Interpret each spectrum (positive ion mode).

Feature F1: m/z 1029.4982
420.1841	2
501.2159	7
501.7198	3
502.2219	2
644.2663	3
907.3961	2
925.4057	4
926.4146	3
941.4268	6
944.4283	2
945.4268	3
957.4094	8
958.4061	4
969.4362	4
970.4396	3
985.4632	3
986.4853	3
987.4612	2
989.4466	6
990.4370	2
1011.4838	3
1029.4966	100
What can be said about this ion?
Neutral losses: H2O to 1011.4838, HNCO to 986.4853. No formula scored well. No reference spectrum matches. Retention time: 2.7 min.

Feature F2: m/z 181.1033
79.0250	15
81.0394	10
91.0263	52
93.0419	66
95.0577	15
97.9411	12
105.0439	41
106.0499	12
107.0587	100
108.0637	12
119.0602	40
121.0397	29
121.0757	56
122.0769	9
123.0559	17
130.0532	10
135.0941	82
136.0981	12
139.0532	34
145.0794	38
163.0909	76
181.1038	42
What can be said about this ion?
Neutral losses: H2O to 163.0909, 2 H2O to 145.0794. No formula scored well. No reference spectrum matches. Retention time: 2.5 min.

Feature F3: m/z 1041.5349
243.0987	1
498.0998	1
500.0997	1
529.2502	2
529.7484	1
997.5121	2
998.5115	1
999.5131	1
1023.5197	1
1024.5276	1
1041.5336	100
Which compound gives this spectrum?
Neutral losses: H2O to 1023.5197, C2H2O to 999.5131. No formula scored well. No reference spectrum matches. Retention time: 3.3 min.

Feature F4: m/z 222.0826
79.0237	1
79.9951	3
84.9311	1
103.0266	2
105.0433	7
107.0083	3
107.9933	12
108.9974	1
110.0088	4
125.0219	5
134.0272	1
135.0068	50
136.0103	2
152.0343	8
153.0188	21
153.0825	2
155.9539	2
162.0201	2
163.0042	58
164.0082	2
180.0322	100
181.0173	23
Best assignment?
Likely metal adduct ion. Retention time: 0.4 min.

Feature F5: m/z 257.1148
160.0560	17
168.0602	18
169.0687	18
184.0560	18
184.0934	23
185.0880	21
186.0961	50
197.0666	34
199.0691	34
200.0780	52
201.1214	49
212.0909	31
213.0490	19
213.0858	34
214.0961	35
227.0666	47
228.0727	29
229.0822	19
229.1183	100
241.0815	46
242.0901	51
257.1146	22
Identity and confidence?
Neutral losses: CO to 229.1183, C2H4 to 229.0822, CH3NO to 212.0909. Candidate ion formulas, none certain: C11H17N2O5+ (score 0.82, explains 70%). If right, neutral C11H16N2O5, [M+H]+. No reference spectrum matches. Retention time: 2.3 min.

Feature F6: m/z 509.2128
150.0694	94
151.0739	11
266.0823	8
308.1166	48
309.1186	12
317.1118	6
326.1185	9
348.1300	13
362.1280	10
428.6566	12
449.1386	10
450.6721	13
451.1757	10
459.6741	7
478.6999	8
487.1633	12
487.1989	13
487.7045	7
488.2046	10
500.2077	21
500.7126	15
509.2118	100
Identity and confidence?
Likely calcium adduct ion: CaC16H38N4O10Na+. Retention time: 1.4 min.

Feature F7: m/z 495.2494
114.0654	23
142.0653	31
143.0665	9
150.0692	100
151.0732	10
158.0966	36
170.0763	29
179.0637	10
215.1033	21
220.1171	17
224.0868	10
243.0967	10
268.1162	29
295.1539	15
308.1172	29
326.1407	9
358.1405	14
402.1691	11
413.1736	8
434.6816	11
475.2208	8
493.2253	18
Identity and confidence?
Fragments with one fitting formula: 158.0966 C11H12N+, 142.0653 C10H8N+. No formula scored well. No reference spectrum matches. Retention time: 2.7 min.

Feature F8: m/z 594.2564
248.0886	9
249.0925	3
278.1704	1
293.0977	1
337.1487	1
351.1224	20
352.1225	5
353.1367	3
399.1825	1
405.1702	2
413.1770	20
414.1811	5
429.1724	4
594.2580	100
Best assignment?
Candidate ion formulas, none certain: C24H40N3O14+ (score 0.16, explains 100%). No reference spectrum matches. Retention time: 0.9 min.

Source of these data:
Sample origin: Rivulariaceae (cyanobacteria)
MS platform: maXis
Extract: crude extract
Method: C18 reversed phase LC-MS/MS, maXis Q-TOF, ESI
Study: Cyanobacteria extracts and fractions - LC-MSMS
Keywords: Rivulariaceae, Cyanobacteria
